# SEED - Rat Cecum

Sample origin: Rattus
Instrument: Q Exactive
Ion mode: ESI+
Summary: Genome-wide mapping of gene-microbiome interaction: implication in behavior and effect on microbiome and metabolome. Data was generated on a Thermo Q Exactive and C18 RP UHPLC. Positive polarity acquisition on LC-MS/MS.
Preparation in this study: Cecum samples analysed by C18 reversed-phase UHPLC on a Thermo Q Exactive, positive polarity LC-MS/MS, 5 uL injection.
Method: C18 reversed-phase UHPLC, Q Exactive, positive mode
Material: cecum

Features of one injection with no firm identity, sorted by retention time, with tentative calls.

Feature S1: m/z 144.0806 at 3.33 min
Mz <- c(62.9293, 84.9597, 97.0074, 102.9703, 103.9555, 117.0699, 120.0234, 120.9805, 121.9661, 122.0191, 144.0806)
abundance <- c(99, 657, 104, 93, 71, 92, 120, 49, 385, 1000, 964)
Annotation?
Composition C10H10N+; not identified further. May be an in-source fragment. Much of the strong signal is not assigned to this ion.

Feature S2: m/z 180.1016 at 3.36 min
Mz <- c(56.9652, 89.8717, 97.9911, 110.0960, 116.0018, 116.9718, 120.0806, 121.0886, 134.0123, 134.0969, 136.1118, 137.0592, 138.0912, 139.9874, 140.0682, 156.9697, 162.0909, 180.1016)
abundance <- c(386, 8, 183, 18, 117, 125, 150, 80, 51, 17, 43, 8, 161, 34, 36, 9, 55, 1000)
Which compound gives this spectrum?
Composition C10H14NO2+; not identified further.

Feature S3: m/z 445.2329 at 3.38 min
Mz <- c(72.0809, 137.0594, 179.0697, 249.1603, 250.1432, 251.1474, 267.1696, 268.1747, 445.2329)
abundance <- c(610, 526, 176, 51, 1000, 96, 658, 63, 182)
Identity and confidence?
[M+H]+ of C24H32N2O6; best candidate, uncertain: JBIR-94, COc1cc(CCC(=O)NCCCCNC(=O)CCc2ccc(O)c(OC)c2)ccc1O. Likely class: Phenols. (p = 0.70).
Peaks: 72.0809 = C4H10N+; 137.0594 = C8H9O2+; 179.0697 = C10H11O3+; 249.1603 = C14H21N2O2+ (loss of C10H12O4); 250.1432 = C14H20NO3+ (loss of C10H13NO3); 267.1696 = C14H23N2O3+ (loss of C10H10O3); 445.2329 = C24H33N2O6+ (precursor)
Possible structures for C24H32N2O6 [M+H]+ (probability): 70% JBIR-94, COc1cc(CCC(=O)NCCCCNC(=O)CCc2ccc(O)c(OC)c2)ccc1O; 30% something else

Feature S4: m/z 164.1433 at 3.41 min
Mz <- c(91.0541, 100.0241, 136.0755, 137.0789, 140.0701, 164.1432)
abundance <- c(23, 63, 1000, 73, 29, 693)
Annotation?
Composition C11H18N+; not identified further. Much of the strong signal is not assigned to this ion.

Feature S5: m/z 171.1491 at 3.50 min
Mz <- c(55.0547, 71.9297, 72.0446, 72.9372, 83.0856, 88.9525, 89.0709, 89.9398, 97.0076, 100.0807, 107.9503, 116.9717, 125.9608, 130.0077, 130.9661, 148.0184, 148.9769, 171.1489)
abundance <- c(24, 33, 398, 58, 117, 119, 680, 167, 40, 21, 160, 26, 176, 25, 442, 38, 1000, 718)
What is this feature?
Ion formula probably C9H19N2O+.

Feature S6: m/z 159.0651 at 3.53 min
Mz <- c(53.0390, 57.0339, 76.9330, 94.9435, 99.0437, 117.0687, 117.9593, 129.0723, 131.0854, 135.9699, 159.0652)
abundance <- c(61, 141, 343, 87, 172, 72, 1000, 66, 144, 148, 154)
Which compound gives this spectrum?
Reads as inorganic or metal-containing ion. (p = 0.80)

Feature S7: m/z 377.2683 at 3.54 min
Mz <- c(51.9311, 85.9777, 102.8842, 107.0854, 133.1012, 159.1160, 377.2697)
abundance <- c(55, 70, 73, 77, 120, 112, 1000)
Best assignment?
Ion formula probably C23H37O4+. (p = 0.71).
Peaks: 107.0854 = C8H11+; 133.1012 = C10H13+; 159.1160 = C12H15+; 377.2697 = C23H37O4+ (precursor)
Possible structures for C23H36O4 [M+H]+ (probability): 39% CC(C)C1=CC2=CCC3C(C)(C(=O)OCC(O)CO)CCCC3(C)C2CC1; 4% CC(C)C1=CCC2C(=C1)CCC1C(C)(C(=O)OCC(O)CO)CCCC21C; 4% CC(C)C1=CC2=C(CC1)C1(C)CCCC(C)(C(=O)OCC(O)CO)C1CC2; 53% something else

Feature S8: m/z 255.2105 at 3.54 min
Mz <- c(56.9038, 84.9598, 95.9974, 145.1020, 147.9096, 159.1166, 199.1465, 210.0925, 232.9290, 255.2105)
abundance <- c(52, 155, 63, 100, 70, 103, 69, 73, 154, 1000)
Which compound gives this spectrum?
Composition C19H27+; not identified further. This scan alone may not settle the call.
